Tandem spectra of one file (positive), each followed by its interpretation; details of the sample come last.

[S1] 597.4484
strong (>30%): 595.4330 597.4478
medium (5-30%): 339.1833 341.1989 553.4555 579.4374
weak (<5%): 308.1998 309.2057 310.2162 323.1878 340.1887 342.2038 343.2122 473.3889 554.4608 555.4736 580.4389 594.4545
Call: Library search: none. Formula candidates: C33H61N2O7+ 0.90. The first would be C33H60N2O7 as [M+H]+. Assuming C33H61N2O7+: assigned ions: 579.4374 C33H59N2O6+, 553.4555 C32H61N2O5+, 343.2122 C18H31O6+, 310.2162 C21H28NO+, 309.2057 C18H29O4+, 308.1998 C21H26NO+. Losses from the precursor: H2O to 579.4374. Retention time: 599 s.

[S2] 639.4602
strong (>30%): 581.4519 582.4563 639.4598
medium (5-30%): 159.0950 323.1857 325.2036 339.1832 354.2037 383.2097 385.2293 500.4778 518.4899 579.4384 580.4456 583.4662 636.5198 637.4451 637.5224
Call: Ion formula probably C38H64NaO6+. Retention time: 600 s.

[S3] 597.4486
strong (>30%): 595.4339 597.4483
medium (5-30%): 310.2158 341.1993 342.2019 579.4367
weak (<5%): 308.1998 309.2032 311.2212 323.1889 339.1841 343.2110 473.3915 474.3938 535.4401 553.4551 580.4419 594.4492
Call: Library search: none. Formula candidates: C33H61N2O7+ 0.87. The first would be C33H60N2O7 as [M+H]+. Assuming C33H61N2O7+: assigned ions: 579.4367 C33H59N2O6+, 343.2110 C18H31O6+, 310.2158 C21H28NO+, 308.1998 C21H26NO+. Losses from the precursor: H2O to 579.4367. Retention time: 600 s.

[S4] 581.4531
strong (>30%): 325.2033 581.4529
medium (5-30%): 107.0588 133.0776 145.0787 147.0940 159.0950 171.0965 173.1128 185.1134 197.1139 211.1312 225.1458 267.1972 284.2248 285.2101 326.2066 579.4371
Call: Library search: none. Formula: undetermined. Retention time: 604 s.

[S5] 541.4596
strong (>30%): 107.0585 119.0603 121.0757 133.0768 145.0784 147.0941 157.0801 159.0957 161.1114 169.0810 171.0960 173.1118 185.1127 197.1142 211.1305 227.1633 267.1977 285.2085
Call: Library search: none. Formula: undetermined. Low-mass fragments fit 119.0603 C7H7N2+. Retention time: 604 s.

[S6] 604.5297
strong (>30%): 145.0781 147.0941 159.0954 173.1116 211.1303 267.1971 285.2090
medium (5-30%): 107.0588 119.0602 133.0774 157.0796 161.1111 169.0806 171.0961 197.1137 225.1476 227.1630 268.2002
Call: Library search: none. Formula: undetermined. Low-mass fragments fit 119.0602 C7H7N2+. Retention time: 607 s.

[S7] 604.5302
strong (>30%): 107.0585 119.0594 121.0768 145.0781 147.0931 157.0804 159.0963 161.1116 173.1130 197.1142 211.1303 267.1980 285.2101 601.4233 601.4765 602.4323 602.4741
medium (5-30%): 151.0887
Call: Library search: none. Formula: undetermined. Retention time: 608 s.

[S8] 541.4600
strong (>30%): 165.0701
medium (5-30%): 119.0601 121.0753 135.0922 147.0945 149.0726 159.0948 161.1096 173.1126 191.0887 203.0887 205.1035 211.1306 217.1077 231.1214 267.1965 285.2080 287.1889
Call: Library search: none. Formula: undetermined. Low-mass fragments fit 119.0601 C7H7N2+. Retention time: 609 s.

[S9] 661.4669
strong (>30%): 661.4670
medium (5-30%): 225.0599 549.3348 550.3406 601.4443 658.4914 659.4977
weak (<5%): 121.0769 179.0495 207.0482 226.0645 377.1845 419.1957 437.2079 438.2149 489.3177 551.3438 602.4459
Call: Ion formula probably C37H66NaO8+. Retention time: 610 s.

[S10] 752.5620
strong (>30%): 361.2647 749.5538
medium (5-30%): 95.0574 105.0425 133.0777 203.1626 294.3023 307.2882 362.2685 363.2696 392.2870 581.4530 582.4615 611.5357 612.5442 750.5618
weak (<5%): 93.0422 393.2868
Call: Ion formula probably C43H79NO7P+. A better scan would help confirm this. Retention time: 612 s.

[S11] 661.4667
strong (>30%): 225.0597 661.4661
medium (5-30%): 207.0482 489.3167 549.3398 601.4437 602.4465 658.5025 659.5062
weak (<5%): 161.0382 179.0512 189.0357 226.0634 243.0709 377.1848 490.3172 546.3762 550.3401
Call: Ion formula probably C37H66NaO8+. Retention time: 613 s.
Annotated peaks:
  207.0482 = C5H12NaO7+
  225.0597 = C7H13O8+
  549.3398 = C29H50NaO8+
  601.4437 = C35H62NaO6+
  661.4661 = C37H66NaO8+ (precursor)

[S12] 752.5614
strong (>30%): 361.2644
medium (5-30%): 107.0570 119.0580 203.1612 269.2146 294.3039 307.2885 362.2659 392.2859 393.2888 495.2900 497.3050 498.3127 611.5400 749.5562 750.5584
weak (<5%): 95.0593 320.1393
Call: Ion formula probably C43H79NO7P+. A better scan would help confirm this. Retention time: 617 s.

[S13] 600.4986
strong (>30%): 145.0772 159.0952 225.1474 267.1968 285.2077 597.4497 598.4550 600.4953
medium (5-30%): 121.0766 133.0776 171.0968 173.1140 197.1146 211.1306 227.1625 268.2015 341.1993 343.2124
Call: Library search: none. Formula: undetermined. Retention time: 622 s.

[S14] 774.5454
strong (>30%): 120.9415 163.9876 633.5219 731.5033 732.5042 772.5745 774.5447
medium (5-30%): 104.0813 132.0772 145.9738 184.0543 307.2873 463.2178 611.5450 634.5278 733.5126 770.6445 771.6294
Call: Ion formula probably C43H78NNaO7P+. Another ion of the same compound would help confirm this. Retention time: 624 s.

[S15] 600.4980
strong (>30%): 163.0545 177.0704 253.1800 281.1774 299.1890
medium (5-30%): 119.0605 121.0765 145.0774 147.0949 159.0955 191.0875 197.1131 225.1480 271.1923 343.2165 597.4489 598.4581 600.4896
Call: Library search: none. Formula: undetermined. Low-mass fragments fit 119.0605 C7H7N2+. Retention time: 630 s.

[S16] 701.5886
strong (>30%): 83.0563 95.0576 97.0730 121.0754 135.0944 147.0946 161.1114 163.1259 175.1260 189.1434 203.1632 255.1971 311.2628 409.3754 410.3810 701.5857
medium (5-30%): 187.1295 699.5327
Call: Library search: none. Formula: undetermined. Retention time: 639 s.

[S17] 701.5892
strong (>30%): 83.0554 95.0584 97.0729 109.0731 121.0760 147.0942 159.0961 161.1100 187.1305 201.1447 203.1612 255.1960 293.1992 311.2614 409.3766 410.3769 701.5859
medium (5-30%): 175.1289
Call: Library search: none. Formula: undetermined. Retention time: 641 s.

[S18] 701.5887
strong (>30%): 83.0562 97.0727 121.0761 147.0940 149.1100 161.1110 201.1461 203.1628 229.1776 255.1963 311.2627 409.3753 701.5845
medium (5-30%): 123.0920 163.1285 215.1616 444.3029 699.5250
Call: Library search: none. Formula: undetermined. Low-mass fragments fit 123.0920 C7H11N2+. Retention time: 643 s.

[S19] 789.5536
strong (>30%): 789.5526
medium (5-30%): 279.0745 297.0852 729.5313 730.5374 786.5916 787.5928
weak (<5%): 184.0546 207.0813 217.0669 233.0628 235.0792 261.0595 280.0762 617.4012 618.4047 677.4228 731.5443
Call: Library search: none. Formula: undetermined. Losses from the precursor: C2H4O2 to 729.5313. Retention time: 643 s.

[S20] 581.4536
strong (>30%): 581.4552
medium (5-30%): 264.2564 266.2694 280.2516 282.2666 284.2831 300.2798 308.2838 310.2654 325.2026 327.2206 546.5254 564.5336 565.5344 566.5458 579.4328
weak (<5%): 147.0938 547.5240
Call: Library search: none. Formula: undetermined. Retention time: 648 s.

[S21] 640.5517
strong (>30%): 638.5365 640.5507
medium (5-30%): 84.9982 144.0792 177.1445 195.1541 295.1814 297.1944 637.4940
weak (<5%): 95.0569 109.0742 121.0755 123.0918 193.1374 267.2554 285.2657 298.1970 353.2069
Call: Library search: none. Formula: undetermined. Low-mass fragments fit 123.0918 C7H11N2+. Retention time: 649 s.

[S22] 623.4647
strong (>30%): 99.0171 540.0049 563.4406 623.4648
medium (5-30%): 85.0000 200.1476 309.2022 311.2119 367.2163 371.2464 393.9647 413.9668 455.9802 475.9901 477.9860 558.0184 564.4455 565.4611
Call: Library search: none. Formula: undetermined. Retention time: 653 s.

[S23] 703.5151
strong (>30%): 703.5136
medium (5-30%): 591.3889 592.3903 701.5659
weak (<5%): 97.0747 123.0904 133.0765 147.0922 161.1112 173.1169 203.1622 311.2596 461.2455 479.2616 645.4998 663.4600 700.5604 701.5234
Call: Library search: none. Formula: undetermined. Retention time: 654 s.

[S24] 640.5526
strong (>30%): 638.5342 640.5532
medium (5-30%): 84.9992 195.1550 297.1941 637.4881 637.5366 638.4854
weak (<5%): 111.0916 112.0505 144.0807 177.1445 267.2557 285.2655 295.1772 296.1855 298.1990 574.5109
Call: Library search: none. Formula: undetermined. Low-mass fragments fit 144.0807 C10H10N+, 112.0505 C4H6N3O+, 111.0916 C6H11N2+. Retention time: 656 s.

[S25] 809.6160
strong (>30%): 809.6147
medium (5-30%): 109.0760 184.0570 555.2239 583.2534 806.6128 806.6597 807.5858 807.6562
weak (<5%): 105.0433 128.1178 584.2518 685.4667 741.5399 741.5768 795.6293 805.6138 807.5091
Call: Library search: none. Formula: undetermined. Low-mass fragments fit 128.1178 C6H14N3+, 109.0760 C6H9N2+. Retention time: 656 s.

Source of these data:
Source: Sarcophyton glaucum
Mass spectrometer: maXis
Extract: dichloromethane-methanol (1:1)
Method: C18 reverse phase, ESI positive, maXis
Genotype: clade D
Material: soft coral tissue, dried
Latitude and longitude as deposited: 7.08 N, 134.26 E
Data set: Sarcophyton coral samples from Palau
